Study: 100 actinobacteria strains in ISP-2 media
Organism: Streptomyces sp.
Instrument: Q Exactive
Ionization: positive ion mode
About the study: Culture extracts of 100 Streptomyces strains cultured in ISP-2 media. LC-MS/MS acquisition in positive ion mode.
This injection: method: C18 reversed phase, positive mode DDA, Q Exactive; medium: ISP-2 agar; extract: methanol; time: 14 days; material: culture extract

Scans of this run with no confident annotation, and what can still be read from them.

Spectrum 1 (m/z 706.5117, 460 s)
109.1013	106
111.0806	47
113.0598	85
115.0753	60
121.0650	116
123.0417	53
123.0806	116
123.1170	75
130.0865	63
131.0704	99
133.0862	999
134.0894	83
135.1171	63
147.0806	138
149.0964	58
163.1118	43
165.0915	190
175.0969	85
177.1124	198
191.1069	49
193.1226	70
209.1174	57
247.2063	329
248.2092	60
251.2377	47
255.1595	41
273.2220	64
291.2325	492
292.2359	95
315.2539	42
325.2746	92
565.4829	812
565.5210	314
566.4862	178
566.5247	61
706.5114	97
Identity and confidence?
Fragments with one fitting formula: 149.0964 C10H13O+, 135.1171 C10H15+, 133.0862 C6H13O3+, 131.0704 C6H11O3+, 130.0865 C6H12NO2+, 123.1170 C9H15+, 123.0806 C8H11O+, 121.0650 C8H9O+, 113.0598 C6H9O2+, 109.1013 C8H13+. Possible markers: 133.0862 (polyethylene glycol unit). No formula scored well. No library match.

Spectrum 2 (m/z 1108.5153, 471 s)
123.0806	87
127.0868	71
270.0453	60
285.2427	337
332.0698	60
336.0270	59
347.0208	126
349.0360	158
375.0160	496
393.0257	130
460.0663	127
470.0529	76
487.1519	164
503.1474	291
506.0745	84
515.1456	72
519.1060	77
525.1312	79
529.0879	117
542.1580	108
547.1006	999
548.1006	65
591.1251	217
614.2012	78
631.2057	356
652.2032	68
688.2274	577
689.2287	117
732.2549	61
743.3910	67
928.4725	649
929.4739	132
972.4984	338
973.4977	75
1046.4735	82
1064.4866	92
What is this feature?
Fragments with one fitting formula: 127.0868 C6H11N2O+, 123.0806 C8H11O+. No formula scored well. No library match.

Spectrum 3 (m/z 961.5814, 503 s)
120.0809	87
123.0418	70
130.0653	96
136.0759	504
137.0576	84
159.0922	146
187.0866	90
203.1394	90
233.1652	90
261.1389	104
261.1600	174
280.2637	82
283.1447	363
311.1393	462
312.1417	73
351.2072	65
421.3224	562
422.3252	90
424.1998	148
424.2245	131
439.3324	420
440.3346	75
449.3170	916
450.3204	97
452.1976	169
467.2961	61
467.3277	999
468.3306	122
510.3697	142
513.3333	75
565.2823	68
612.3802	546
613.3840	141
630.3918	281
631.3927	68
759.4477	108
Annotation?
Fragments with one fitting formula: 136.0759 C8H10NO+, 130.0653 C9H8N+, 120.0809 C8H10N+. Possible markers: 136.0759 (tyrosine immonium). No formula scored well. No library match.
